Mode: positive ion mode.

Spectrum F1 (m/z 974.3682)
97.0284 (5, C5H5O2+), 115.0389 (11, C5H7O3+), 133.0493 (7, C5H9O4+), 153.0547 (7, C8H9O3+), 185.0808 (100, C9H13O4+), 186.0843 (8), 194.0573 (5), 197.0805 (6, C10H13O4+), 209.0807 (23, C11H13O4+), 227.0915 (15, C11H15O5+), 281.1013 (16, C14H17O6+), 299.1124 (5, C14H19O7+), 317.1241 (4, C14H21O8+), 347.1331 (4, C15H23O9+)
-> Best ion formula, uncertain: C40H64NO26+. RT = 1.7 min

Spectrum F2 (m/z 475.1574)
87.0440 (16, C4H7O2+), 89.0598 (30, C4H9O2+), 95.0493 (10, C6H7O+), 99.0438 (9, C5H7O2+), 127.0387 (9, C6H7O3+), 133.0861 (21, C6H13O3+), 151.0392 (12, C8H7O3+), 181.0491 (12, C9H9O4+), 205.0473 (9, C9H10NaO4+), 248.0651 (15, C11H13NaO5+•), 249.1118 (16, C14H17O4+), 250.0811 (10, C11H15NaO5+•), 445.1462 (16, C21H26NaO9+ (CH2O lost)), 475.1612 (100, precursor)
-> Best ion formula, uncertain: C22H28NaO10+. RT = 2.1 min

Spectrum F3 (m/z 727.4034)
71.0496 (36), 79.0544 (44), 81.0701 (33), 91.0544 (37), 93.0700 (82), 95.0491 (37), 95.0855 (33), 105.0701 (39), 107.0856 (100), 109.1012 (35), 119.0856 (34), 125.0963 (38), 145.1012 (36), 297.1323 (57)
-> Fragments with one fitting formula: 145.1012 C11H13+, 119.0856 C9H11+, 109.1012 C8H13+, 107.0856 C8H11+, 105.0701 C8H9+, 95.0855 C7H11+, 93.0700 C7H9+, 91.0544 C7H7+, 81.0701 C6H9+, 79.0544 C6H7+, 71.0496 C4H7O+. Often a marker: 91.0544 (benzyl or tropylium); isomers are possible. Candidate ion formulas, none certain: C41H59O11+ 0.23. RT = 3.1 min

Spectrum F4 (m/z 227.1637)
67.0546 (29, C5H7+ (C8H16O3 lost)), 71.0494 (27, C4H7O+ (C9H16O2 lost)), 83.0857 (24, C6H11+ (C7H12O3 lost)), 93.0700 (28, C7H9+ (C6H14O3 lost)), 97.1012 (60, C7H13+ (C6H10O3 lost)), 105.0336 (100, C7H5O+ (C6H18O2 lost)), 107.0855 (35, C8H11+ (C5H12O3 lost)), 109.1012 (97, C8H13+ (C5H10O3 lost)), 123.0804 (41, C8H11O+ (C5H12O2 lost)), 125.0961 (86, C8H13O+ (C5H10O2 lost)), 127.1116 (36, C8H15O+ (C5H8O2 lost)), 151.1120 (38, C10H15O+ (C3H8O2 lost)), 189.1122 (39), 209.1539 (33, C13H21O2+ (H2O lost))
-> Ion C13H23O3+, likely [M+H]+ of C13H22O3; structure open. RT = 3.8 min

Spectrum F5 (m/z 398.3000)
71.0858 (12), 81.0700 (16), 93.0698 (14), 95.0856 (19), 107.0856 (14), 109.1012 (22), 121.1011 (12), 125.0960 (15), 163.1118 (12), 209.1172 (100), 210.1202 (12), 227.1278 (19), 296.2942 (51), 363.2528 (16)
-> Fragments with one fitting formula: 121.1011 C9H13+, 109.1012 C8H13+, 107.0856 C8H11+, 95.0856 C7H11+, 93.0698 C7H9+, 81.0700 C6H9+, 71.0858 C5H11+. Candidate ion formulas, none certain: C21H40N3O4+ 0.17. RT = 4.0 min

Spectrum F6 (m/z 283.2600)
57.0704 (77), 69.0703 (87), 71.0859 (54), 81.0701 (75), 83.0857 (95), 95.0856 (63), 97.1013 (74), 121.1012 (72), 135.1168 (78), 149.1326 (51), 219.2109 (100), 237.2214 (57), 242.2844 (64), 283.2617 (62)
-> Fragments with one fitting formula: 83.0857 C6H11+, 81.0701 C6H9+, 71.0859 C5H11+, 69.0703 C5H9+, 57.0704 C4H9+. RT = 5.1 min

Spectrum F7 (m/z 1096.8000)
57.0704 (23, C4H9+), 69.0702 (4), 71.0859 (22, C5H11+), 73.0651 (13, C4H9O+), 83.0857 (5, C6H11+), 85.1013 (17, C6H13+), 87.0442 (22, C4H7O2+), 89.0598 (100, C4H9O2+), 97.1012 (5, C7H13+), 117.0910 (12, C6H13O2+), 131.0703 (5, C6H11O3+), 133.0860 (48, C6H13O3+), 177.1123 (13, C8H17O4+), 447.3470 (5, C28H47O4+)
-> Tentatively CCCCCCCCCCCCCCCCOCCOCCOCCOCCOCCOCCOCCOCCOCCOCCOCCOCCOCCOCCOCCOCCOCCOCCOCCO or a related isomer (C54H110O20, [M+NH4]+). RT = 5.3 min.
Possible structures for C54H110O20 [M+NH4]+ (probability): CCCCCCCCCCCCCCCCOCCOCCOCCOCCOCCOCCOCCOCCOCCOCCOCCOCCOCCOCCOCCOCCOCCOCCOCCO: 0.36 | something else: 0.64

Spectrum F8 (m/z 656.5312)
57.0704 (23, C4H9+), 59.0496 (11, C3H7O+), 71.0858 (24, C5H11+), 73.0651 (8, C4H9O+), 83.0857 (5, C6H11+), 85.1013 (18, C6H13+), 87.0441 (9, C4H7O2+), 89.0598 (100), 90.0631 (4), 97.1013 (7, C7H13+), 117.0910 (9, C6H13O2+), 133.0859 (50), 177.1122 (17), 313.3091 (4)
-> [M+NH4]+ of C34H70O10; probably CCCCCCCCCCCCCCCCOCCOCCOCCOCCOCCOCCOCCOCCOCCO or a near isomer. Likely class: Organooxygen compounds. RT = 5.5 min.
Possible structures for C34H70O10 [M+NH4]+ (probability): CCCCCCCCCCCCCCCCOCCOCCOCCOCCOCCOCCOCCOCCOCCO: 0.70 | something else: 0.30

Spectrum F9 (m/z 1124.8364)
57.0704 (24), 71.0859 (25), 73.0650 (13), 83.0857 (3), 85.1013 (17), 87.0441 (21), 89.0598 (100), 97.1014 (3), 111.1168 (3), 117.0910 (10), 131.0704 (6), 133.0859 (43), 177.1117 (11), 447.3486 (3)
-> Fragments with one fitting formula: 89.0598 C4H9O2+, 87.0441 C4H7O2+, 85.1013 C6H13+, 71.0859 C5H11+, 57.0704 C4H9+. Often a marker: 89.0598 (polyethylene glycol unit); isomers are possible. RT = 5.7 min

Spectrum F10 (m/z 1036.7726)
57.0704 (23, C4H9+), 71.0858 (22, C5H11+), 73.0651 (12, C4H9O+), 83.0856 (5, C6H11+), 85.1013 (15, C6H13+), 87.0442 (18, C4H7O2+), 89.0598 (100, C4H9O2+), 97.1014 (6, C7H13+), 111.1169 (4, C8H15+), 117.0909 (11, C6H13O2+), 131.0703 (4, C6H11O3+), 133.0859 (46, C6H13O3+), 177.1123 (13, C8H17O4+), 447.3463 (4, C28H47O4+)
-> Ion C52H110NO18+, likely [M+NH4]+ of C52H106O18; structure open. RT = 5.7 min.
Possible structures for C52H106O18 [M+NH4]+ (probability): CCCCCCCCCCCCCCCCCCOCCOCCOCCOCCOCCOCCOCCOCCOCCOCCOCCOCCOCCOCCOCCOCCOCCO: 0.48 | something else: 0.52

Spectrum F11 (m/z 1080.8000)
57.0704 (19, C4H9+), 69.0704 (4), 71.0858 (21, C5H11+), 73.0286 (3), 73.0651 (10, C4H9O+), 85.1013 (13, C6H13+), 87.0443 (21, C4H7O2+), 89.0598 (100, C4H9O2+), 97.1014 (4), 117.0911 (10, C6H13O2+), 133.0859 (48, C6H13O3+), 177.1121 (15, C8H17O4+), 447.3484 (3), 745.5743 (3)
-> Ion C54H114NO19+, likely [M+NH4]+ of C54H110O19; structure open. Likely class: Organooxygen compounds. RT = 5.7 min.
Possible structures for C54H110O19 [M+NH4]+ (probability): CCCCCCCCCCCCCCCCCCOCCOCCOCCOCCOCCOCCOCCOCCOCCOCCOCCOCCOCCOCCOCCOCCOCCOCCO: 0.48 | something else: 0.52

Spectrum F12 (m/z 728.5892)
57.0704 (23, C4H9+), 69.0703 (4), 71.0859 (23, C5H11+), 73.0651 (9, C4H9O+), 83.0858 (5, C6H11+), 85.1014 (17, C6H13+), 87.0443 (8, C4H7O2+), 89.0598 (100), 97.1013 (8, C7H13+), 111.1169 (4), 117.0911 (7, C6H13O2+), 133.0860 (49), 177.1123 (16), 447.3479 (5)
-> Tentatively CCCCCCCCCCCCCCCCCCOCCOCCOCCOCCOCCOCCOCCOCCOCCOCCO or a related isomer (C38H78O11, [M+NH4]+). Likely class: Organooxygen compounds. RT = 5.8 min.
Possible structures for C38H78O11 [M+NH4]+ (probability): CCCCCCCCCCCCCCCCCCOCCOCCOCCOCCOCCOCCOCCOCCOCCOCCO: 0.69 | something else: 0.31

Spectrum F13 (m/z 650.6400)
57.0706 (2), 59.0497 (3), 71.0861 (4), 89.0599 (4), 95.0857 (3), 109.1017 (3), 145.1018 (2), 252.2686 (10, C17H34N+), 264.2684 (100, C18H34N+), 264.2970 (3), 265.2715 (19), 282.2794 (11, C18H36NO+), 427.3570 (4), 632.6362 (4)
-> Tentatively the lipid Cer 42:1;O2 (C42H83NO3, [M+H]+). RT = 6.0 min

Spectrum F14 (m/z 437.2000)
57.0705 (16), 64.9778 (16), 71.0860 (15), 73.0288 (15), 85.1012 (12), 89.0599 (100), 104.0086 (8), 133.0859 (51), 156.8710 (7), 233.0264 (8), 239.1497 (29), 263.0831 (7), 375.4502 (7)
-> Fragments with one fitting formula: 89.0599 C4H9O2+, 85.1012 C6H13+, 73.0288 C3H5O2+, 71.0860 C5H11+, 57.0705 C4H9+. Often a marker: 89.0599 (polyethylene glycol unit); isomers are possible. RT = 6.5 min

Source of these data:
Organism or sample type: Homo sapiens
Mass spectrometer: Q Exactive
Sample: time: day 5; material: arm skin swab; extract: ethanol-water (9:1); method: C18 reverse phase, positive ESI, Q Exactive
